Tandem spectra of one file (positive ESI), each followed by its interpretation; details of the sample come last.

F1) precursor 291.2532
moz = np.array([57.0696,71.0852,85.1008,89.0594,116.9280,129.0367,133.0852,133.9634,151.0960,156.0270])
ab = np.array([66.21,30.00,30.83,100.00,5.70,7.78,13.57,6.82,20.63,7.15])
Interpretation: [M+H]+ of C16H34O4; probably 2-[2-(2-decoxyethoxy)ethoxy]ethanol, CCCCCCCCCCOCCOCCOCCO or a near isomer. Class: Organooxygen compounds. Retention time: 748 s. CE 35.
Ranked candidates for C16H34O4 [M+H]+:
- 2-[2-(2-decoxyethoxy)ethoxy]ethanol, CCCCCCCCCCOCCOCCOCCO 0.72
- 2-[2-[2-(8-methylnonoxy)ethoxy]ethoxy]ethanol, CC(C)CCCCCCCOCCOCCOCCO 0.03
- other 0.25
Annotated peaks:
- 151.0960 C6H15O4+ (loss of C10H20)
- 85.1008 C6H13+
- 71.0852 C5H11+
- 57.0696 C4H9+

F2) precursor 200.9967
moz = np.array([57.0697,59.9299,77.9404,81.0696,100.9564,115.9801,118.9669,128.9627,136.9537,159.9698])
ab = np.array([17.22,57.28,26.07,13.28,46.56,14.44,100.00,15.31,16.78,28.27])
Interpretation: Likely inorganic or metal-containing ion. Retention time: 730 s. CE 35.

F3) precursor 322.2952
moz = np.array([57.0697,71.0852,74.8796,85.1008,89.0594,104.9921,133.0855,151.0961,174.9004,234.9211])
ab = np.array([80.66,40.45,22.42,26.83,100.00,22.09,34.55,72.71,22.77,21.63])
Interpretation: [M+NH4]+ of C17H36O4; a weak lead is 2-[2-(2-undecoxyethoxy)ethoxy]ethanol, CCCCCCCCCCCOCCOCCOCCO or something close to it. Class: Organooxygen compounds. Retention time: 743 s. CE 35.
Ranked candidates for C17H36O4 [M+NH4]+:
- 2-[2-(2-undecoxyethoxy)ethoxy]ethanol, CCCCCCCCCCCOCCOCCOCCO 0.40
- other 0.60
Annotated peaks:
- 151.0961 C6H15O4+ (loss of C11H25N)
- 85.1008 C6H13+
- 71.0852 C5H11+
- 57.0697 C4H9+

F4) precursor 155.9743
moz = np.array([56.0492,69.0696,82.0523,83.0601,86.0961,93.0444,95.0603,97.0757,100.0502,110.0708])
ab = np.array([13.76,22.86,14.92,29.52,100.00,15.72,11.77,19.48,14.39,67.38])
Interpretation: Unknown. Retention time: 729 s. CE 35.

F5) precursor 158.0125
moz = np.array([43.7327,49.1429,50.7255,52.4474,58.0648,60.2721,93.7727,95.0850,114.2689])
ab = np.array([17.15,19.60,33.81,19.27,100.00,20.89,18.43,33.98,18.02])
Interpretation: Likely inorganic or metal-containing ion. A better scan would help confirm this. Retention time: 720 s. CE 35.

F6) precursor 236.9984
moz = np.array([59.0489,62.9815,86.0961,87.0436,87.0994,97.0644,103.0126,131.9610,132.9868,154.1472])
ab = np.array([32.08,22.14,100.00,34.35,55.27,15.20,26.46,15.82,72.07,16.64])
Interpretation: Not annotated. Retention time: 731 s. CE 35.

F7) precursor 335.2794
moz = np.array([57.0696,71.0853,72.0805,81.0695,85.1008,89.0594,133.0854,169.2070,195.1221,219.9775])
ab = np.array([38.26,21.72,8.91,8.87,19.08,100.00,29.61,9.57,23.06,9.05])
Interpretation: [M+H]+ of C18H38O5; a weak lead is 2-[2-[2-(2-decoxyethoxy)ethoxy]ethoxy]ethanol, CCCCCCCCCCOCCOCCOCCOCCO or something close to it. Class: Organooxygen compounds. Retention time: 731 s. CE 35.
Ranked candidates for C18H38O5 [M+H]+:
- 2-[2-[2-(2-decoxyethoxy)ethoxy]ethoxy]ethanol, CCCCCCCCCCOCCOCCOCCOCCO 0.53
- other 0.47
Annotated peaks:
- 195.1221 C8H19O5+ (loss of C10H20)
- 85.1008 C6H13+
- 81.0695 C6H9+
- 71.0853 C5H11+
- 57.0696 C4H9+

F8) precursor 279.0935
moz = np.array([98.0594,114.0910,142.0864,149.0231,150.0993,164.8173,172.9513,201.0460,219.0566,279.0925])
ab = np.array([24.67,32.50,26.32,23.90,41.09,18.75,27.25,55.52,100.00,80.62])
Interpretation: Mass differences fit C6H6 to 201.0460. By mass alone: 114.0910 C6H12NO+, 98.0594 C5H8NO+. Retention time: 732 s. CE 35.

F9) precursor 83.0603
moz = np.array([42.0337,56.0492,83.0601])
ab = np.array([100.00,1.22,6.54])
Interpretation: Composition C4H7N2+; not identified further. Retention time: 725 s. CE 35.
Annotated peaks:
- 83.0601 C4H7N2+ precursor
- 42.0337 C2H4N+ (loss of C2H3N)

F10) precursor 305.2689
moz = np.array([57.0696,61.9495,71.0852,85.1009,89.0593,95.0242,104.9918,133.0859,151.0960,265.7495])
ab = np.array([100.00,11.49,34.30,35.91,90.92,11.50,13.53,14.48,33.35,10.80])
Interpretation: [M+H]+ of C17H36O4; a weak lead is 2-[2-(2-undecoxyethoxy)ethoxy]ethanol, CCCCCCCCCCCOCCOCCOCCO or something close to it. Class: Organooxygen compounds. Retention time: 708 s. CE 35.
Ranked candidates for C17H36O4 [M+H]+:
- 2-[2-(2-undecoxyethoxy)ethoxy]ethanol, CCCCCCCCCCCOCCOCCOCCO 0.40
- 2-[2-[2-(2-methyldecoxy)ethoxy]ethoxy]ethanol, CCCCCCCCC(C)COCCOCCOCCO 0.04
- other 0.56
Annotated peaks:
- 151.0960 C6H15O4+ (loss of C11H22)
- 85.1009 C6H13+
- 71.0852 C5H11+
- 57.0696 C4H9+

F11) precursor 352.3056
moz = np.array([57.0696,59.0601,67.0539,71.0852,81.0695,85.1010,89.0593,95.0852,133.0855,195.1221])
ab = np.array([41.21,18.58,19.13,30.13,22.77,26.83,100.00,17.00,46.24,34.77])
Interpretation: [M+NH4]+ of C18H38O5; a weak lead is 2-[2-[2-(2-decoxyethoxy)ethoxy]ethoxy]ethanol, CCCCCCCCCCOCCOCCOCCOCCO or something close to it. Class: Organooxygen compounds. Retention time: 741 s. CE 35.
Ranked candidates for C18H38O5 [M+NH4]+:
- 2-[2-[2-(2-decoxyethoxy)ethoxy]ethoxy]ethanol, CCCCCCCCCCOCCOCCOCCOCCO 0.54
- 2-[2-[2-[2-(8-methylnonoxy)ethoxy]ethoxy]ethoxy]ethanol, CC(C)CCCCCCCOCCOCCOCCOCCO 0.08
- other 0.38
Annotated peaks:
- 195.1221 C8H19O5+ (loss of C10H23N)
- 95.0852 C7H11+
- 85.1010 C6H13+
- 81.0695 C6H9+
- 71.0852 C5H11+
- 67.0539 C5H7+
- 57.0696 C4H9+

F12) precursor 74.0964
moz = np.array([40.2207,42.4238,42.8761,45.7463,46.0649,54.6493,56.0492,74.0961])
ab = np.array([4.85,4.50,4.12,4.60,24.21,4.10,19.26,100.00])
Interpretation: Composition C4H12N+; not identified further. Retention time: 723 s. CE 35.

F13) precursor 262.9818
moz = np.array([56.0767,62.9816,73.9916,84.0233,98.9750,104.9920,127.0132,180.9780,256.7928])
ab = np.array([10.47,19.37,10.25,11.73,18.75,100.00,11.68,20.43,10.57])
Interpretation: Likely inorganic or metal-containing ion. A better scan would help confirm this. Retention time: 708 s. CE 35.

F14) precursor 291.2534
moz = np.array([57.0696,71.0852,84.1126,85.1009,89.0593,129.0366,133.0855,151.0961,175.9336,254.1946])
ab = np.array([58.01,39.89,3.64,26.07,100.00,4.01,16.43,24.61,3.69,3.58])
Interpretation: [M+H]+ of C16H34O4; probably 2-[2-(2-decoxyethoxy)ethoxy]ethanol, CCCCCCCCCCOCCOCCOCCO or a near isomer. Class: Organooxygen compounds. Retention time: 701 s. CE 35.
Ranked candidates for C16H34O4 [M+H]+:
- 2-[2-(2-decoxyethoxy)ethoxy]ethanol, CCCCCCCCCCOCCOCCOCCO 0.72
- other 0.28
Annotated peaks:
- 151.0961 C6H15O4+ (loss of C10H20)
- 85.1009 C6H13+
- 71.0852 C5H11+
- 57.0696 C4H9+

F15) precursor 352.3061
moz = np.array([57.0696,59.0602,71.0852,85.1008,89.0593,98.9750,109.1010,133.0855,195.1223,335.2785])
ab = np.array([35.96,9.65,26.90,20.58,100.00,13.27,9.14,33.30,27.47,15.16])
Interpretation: [M+NH4]+ of C18H38O5; a weak lead is 2-[2-[2-(2-decoxyethoxy)ethoxy]ethoxy]ethanol, CCCCCCCCCCOCCOCCOCCOCCO or something close to it. Class: Organooxygen compounds. Retention time: 702 s. CE 35.
Ranked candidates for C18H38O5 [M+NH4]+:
- 2-[2-[2-(2-decoxyethoxy)ethoxy]ethoxy]ethanol, CCCCCCCCCCOCCOCCOCCOCCO 0.55
- 2-[2-[2-[2-(8-methylnonoxy)ethoxy]ethoxy]ethoxy]ethanol, CC(C)CCCCCCCOCCOCCOCCOCCO 0.08
- other 0.37
Annotated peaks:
- 335.2785 C18H39O5+ (loss of NH3)
- 195.1223 C8H19O5+ (loss of C10H23N)
- 109.1010 C8H13+
- 85.1008 C6H13+
- 71.0852 C5H11+
- 57.0696 C4H9+

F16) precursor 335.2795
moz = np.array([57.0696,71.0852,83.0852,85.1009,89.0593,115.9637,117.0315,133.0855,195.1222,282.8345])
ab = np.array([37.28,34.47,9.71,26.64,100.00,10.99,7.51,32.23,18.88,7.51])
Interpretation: [M+H]+ of C18H38O5; a weak lead is 2-[2-[2-(2-decoxyethoxy)ethoxy]ethoxy]ethanol, CCCCCCCCCCOCCOCCOCCOCCO or something close to it. Retention time: 703 s. CE 35.
Ranked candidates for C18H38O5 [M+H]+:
- 2-[2-[2-(2-decoxyethoxy)ethoxy]ethoxy]ethanol, CCCCCCCCCCOCCOCCOCCOCCO 0.54
- other 0.46
Annotated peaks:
- 195.1222 C8H19O5+ (loss of C10H20)
- 85.1009 C6H13+
- 83.0852 C6H11+
- 71.0852 C5H11+
- 57.0696 C4H9+

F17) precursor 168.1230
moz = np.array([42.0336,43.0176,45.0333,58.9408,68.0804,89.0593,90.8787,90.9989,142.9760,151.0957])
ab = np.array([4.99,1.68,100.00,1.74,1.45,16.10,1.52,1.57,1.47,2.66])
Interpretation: Likely Triethylene glycol, OCCOCCOCCO (C6H14O4, [M+NH4]+). Class: Organooxygen compounds. Retention time: 717 s. CE 35.
Ranked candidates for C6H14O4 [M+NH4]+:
- Triethylene glycol, OCCOCCOCCO 0.78
- other 0.22
Annotated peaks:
- 89.0593 C4H9O2+ (loss of C2H9NO2)
- 45.0333 C2H5O+ (loss of C4H13NO3)

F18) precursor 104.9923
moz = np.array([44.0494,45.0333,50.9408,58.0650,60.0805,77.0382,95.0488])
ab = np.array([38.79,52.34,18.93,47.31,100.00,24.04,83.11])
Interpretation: Not annotated. Retention time: 745 s. CE 35.

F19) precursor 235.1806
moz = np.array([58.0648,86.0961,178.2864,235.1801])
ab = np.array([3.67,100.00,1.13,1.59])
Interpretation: Likely formula C14H22N2O ([M+H]+, ion C14H23N2O+). Retention time: 724 s. CE 35.
Annotated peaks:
- 235.1801 C14H23N2O+ precursor
- 86.0961 C5H12N+ (loss of C9H11NO)

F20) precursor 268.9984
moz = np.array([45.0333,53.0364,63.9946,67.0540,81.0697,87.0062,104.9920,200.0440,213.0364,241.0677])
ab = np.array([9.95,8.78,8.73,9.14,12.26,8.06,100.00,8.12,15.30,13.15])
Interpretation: By mass alone: 67.0540 C5H7+, 45.0333 C2H5O+. The spectrum may be mixed. Retention time: 743 s. CE 35.

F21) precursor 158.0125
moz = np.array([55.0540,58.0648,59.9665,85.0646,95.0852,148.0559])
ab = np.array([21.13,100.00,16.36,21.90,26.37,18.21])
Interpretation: No confident match or formula. Retention time: 740 s. CE 35.

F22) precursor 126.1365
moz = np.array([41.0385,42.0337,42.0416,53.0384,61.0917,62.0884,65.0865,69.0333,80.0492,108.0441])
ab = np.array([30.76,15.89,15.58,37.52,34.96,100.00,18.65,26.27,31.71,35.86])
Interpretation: Unassigned. Retention time: 702 s. CE 35.

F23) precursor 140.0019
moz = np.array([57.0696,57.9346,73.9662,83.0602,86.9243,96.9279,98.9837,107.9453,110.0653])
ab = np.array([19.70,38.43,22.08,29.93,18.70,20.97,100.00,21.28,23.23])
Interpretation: Likely inorganic or metal-containing ion. Retention time: 756 s. CE 35.

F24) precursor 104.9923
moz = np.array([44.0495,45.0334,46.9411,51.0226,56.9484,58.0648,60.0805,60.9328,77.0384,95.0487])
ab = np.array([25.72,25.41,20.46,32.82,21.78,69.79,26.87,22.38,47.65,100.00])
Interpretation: Unknown. Retention time: 699 s. CE 35.

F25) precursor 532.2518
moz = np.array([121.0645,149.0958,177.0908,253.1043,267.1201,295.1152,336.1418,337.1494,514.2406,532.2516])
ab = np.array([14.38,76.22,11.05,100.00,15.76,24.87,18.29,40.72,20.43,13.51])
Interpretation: Mass differences fit H2O to 514.2406. By mass alone: 149.0958 C10H13O+, 121.0645 C8H9O+. Retention time: 705 s. CE 35.

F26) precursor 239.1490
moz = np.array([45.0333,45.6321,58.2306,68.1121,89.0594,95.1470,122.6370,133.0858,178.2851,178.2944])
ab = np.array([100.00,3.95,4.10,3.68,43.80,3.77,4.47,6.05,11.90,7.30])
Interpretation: [M+H]+ of C10H22O6; probably pentaethylene glycol, OCCOCCOCCOCCOCCO or a near isomer. Class: Organooxygen compounds. Retention time: 756 s. CE 35.
Ranked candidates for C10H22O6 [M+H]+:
- pentaethylene glycol, OCCOCCOCCOCCOCCO 0.49
- other 0.51
Annotated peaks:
- 133.0858 C6H13O3+ (loss of C4H10O3)
- 89.0594 C4H9O2+ (loss of C6H14O4)
- 45.0333 C2H5O+ (loss of C8H18O5)

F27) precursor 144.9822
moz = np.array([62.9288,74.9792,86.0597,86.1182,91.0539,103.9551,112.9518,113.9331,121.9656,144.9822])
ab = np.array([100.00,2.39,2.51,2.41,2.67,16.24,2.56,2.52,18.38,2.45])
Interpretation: Likely inorganic or metal-containing ion. Retention time: 754 s. CE 35.

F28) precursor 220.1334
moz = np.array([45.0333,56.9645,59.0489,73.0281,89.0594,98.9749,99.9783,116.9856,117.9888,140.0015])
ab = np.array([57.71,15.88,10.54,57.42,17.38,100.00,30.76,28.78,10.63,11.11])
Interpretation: By mass alone: 89.0594 C4H9O2+, 73.0281 C3H5O2+, 59.0489 C3H7O+, 45.0333 C2H5O+. Retention time: 728 s. CE 35.

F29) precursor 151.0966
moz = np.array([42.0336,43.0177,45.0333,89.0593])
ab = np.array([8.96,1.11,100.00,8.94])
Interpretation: Likely Triethylene glycol, OCCOCCOCCO (C6H14O4, [M+H]+). Class: Organooxygen compounds. Retention time: 699 s. CE 35.
Ranked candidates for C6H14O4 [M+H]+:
- Triethylene glycol, OCCOCCOCCO 0.77
- other 0.23
Annotated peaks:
- 89.0593 C4H9O2+ (loss of C2H6O2)
- 45.0333 C2H5O+ (loss of C4H10O3)

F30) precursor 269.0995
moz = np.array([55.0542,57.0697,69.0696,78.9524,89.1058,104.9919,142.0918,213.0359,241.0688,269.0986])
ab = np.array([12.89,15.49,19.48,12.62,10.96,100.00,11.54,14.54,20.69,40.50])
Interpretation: Composition C17H17OS+; not identified further. A better scan would help confirm this. Retention time: 711 s. CE 35.

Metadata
Species: Homo sapiens
Acquired on: Thermo Orbitrap Fusion Lumos Tribrid
Run details: treatment: CD19 CAR T cell therapy; material: bone marrow serum; method: HILIC positive; time: day 28 after CAR T infusion; clinical group: leukemia, short-term responder to CD19 CAR T therapy; outcome: Short term responders
Study: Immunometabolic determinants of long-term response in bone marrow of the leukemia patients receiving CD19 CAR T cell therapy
